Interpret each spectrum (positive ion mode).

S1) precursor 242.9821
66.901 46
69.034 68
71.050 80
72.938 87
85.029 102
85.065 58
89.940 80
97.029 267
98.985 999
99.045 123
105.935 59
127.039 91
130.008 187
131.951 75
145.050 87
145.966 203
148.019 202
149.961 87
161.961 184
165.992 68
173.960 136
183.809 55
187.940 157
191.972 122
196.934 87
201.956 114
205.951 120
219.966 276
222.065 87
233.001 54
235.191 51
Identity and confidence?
Reads as inorganic or metal-containing ion. Observed at 8.6 min.

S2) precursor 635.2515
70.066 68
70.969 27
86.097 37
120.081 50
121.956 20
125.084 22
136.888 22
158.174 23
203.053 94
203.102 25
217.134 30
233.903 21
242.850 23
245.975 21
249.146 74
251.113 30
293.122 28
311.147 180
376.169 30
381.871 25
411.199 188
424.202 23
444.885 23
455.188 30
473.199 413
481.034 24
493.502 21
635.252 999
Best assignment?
Mass differences fit C6H10O5 to 473.199, C12H20O10 to 311.147. Low-mass fragments fit 120.081 C8H10N+, 86.097 C5H12N+, 70.066 C4H8N+. Observed at 7.7 min.

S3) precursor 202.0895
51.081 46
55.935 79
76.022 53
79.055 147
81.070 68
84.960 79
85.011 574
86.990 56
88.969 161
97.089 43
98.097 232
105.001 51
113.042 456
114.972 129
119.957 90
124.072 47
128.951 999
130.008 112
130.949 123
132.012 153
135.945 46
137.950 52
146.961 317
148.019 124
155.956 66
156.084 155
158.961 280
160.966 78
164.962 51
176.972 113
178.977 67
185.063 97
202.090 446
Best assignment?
Likely iron adduct ion: FeC8H20NO+. Observed at 8.0 min.

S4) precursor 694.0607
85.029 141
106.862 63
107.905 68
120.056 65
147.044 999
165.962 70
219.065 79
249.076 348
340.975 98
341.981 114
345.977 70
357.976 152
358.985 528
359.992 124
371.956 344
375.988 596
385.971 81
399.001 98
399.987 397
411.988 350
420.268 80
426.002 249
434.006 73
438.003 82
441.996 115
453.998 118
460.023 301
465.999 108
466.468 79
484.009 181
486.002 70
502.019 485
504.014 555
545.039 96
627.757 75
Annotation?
Low-mass fragments fit 120.056 C6H6N3+, 85.029 C4H5O2+. Observed at 10.1 min.

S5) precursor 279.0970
55.935 60
67.055 50 C5H7+
134.060 202 C8H8NO+
148.040 81 C8H6NO2+
149.024 114 C8H5O3+
162.055 67 C9H8NO2+
170.933 60
171.055 155 C10H7N2O+
178.050 305 C9H8NO3+
183.913 100
184.912 77
196.913 57
203.082 50 C11H11N2O2+ (loss of C2H4O3)
206.045 276 C10H8NO4+ (loss of C3H7NO)
213.923 474
214.922 703
231.934 81
232.933 175
236.939 84
237.939 203
247.071 999 C12H11N2O4+ (loss of CH4O)
255.949 48
279.099 40 C13H15N2O5+ (precursor)
What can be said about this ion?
Best ion formula, uncertain: C13H15N2O5+. Observed at 10.0 min.

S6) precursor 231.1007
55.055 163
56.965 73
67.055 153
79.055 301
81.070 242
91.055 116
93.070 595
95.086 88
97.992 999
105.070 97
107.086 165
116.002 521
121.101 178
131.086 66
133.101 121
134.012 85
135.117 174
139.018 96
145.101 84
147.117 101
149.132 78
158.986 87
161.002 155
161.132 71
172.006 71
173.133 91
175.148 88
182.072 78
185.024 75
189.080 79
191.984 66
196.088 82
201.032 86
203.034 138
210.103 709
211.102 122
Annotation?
Low-mass fragments fit 147.117 C11H15+, 135.117 C10H15+, 133.101 C10H13+, 131.086 C10H11+, 121.101 C9H13+, 107.086 C8H11+, 105.070 C8H9+, 95.086 C7H11+, 93.070 C7H9+, 91.055 C7H7+, 81.070 C6H9+, 79.055 C6H7+, 67.055 C5H7+, 55.055 C4H7+. Observed at 12.1 min.

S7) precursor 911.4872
70.066 420 C4H8N+
86.097 452 C5H12N+
120.081 350 C8H10N+
171.113 246 C8H15N2O2+
181.097 288 C9H13N2O2+
199.108 323 C9H15N2O3+
199.180 363 C11H23N2O+
207.112 57
221.129 158 C12H17N2O2+
227.176 205 C12H23N2O2+
231.112 46
235.107 71
249.123 92
253.118 171 C12H17N2O4+
296.197 193 C15H26N3O3+
314.207 140 C13H26N6O3+•
328.166 208 C18H22N3O3+
336.155 41
346.176 106
354.165 54
433.208 125 C20H33O10+
433.280 47
443.263 65 C19H35N6O6+
451.219 999
598.286 143
641.364 53
675.352 53
788.434 42
806.443 57
911.486 98 C45H67N8O12+ (precursor)
Annotation?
Best ion formula, uncertain: C45H67N8O12+. Observed at 8.5 min.

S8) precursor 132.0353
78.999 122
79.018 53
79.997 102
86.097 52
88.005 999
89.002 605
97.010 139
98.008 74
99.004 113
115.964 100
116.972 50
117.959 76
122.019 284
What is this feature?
Unassigned. Observed at 8.6 min.

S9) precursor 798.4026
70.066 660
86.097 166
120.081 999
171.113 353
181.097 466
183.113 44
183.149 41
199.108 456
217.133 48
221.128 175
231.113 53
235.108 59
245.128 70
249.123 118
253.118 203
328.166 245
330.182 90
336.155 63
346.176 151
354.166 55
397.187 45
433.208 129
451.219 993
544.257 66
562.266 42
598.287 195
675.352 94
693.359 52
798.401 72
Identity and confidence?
Low-mass fragments fit 120.081 C8H10N+, 86.097 C5H12N+, 70.066 C4H8N+. Observed at 8.1 min.

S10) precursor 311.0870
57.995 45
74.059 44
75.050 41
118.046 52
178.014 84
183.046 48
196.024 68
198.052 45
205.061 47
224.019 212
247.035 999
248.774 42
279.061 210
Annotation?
Mass differences fit CH4O to 279.061. Formula candidates: C13H15N2O7+ (61% of fragment height). The first would be C13H14N2O7 as [M+H]+. If C13H15N2O7+: main product ions: 279.061 C12H11N2O6+, 247.035 C11H7N2O5+, 224.019 C9H6NO6+, 205.061 C10H9N2O3+, 196.024 C8H6NO5+, 183.046 C12H7O2+. Observed at 7.5 min.

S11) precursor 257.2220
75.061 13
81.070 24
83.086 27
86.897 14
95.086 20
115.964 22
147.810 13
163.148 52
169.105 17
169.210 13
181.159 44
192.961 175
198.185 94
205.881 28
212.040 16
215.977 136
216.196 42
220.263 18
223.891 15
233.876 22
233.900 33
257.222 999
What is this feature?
Low-mass fragments fit 95.086 C7H11+, 83.086 C6H11+, 81.070 C6H9+. Observed at 8.5 min.

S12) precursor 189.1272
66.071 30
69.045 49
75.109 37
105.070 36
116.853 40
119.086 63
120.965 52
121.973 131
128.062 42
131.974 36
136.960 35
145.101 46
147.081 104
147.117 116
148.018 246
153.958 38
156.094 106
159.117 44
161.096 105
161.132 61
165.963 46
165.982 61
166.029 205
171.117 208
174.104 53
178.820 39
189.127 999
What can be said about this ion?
Composition C13H17O+; not identified further. Observed at 9.4 min.

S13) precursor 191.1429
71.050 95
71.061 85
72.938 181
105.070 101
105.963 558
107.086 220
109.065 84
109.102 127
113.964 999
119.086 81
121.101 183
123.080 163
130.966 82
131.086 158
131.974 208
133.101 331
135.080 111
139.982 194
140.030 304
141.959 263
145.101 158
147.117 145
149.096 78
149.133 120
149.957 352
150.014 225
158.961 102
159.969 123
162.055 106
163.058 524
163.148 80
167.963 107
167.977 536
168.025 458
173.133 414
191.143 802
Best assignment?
Best ion formula, uncertain: C13H19O+. Much of the strong signal is not assigned to this ion. Observed at 9.1 min.

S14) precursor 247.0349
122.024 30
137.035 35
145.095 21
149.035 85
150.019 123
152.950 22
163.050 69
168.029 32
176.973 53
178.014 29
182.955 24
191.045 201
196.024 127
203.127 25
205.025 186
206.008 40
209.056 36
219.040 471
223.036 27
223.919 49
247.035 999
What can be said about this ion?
Reads as metal adduct ion. Observed at 7.7 min.

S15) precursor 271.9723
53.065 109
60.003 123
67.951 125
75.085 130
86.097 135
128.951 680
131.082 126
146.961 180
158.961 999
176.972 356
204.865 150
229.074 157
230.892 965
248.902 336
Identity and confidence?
Reads as inorganic or metal-containing ion. Observed at 10.6 min.

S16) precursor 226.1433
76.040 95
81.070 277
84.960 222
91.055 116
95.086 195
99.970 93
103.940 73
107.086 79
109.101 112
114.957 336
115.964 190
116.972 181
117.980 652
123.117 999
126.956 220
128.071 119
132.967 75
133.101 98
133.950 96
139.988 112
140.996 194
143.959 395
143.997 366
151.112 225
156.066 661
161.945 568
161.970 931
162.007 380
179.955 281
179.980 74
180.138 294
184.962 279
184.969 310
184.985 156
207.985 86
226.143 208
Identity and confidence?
Best ion formula, uncertain: C12H20NO3+. Much of the strong signal is not assigned to this ion. Observed at 8.4 min.

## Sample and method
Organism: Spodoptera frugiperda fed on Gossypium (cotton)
Acquired on: Q Exactive
Preparation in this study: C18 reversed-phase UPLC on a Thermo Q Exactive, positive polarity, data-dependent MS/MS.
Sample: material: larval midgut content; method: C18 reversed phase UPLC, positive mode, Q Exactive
Data set: Massive Cotton pos gutcontent faeces
MassIVE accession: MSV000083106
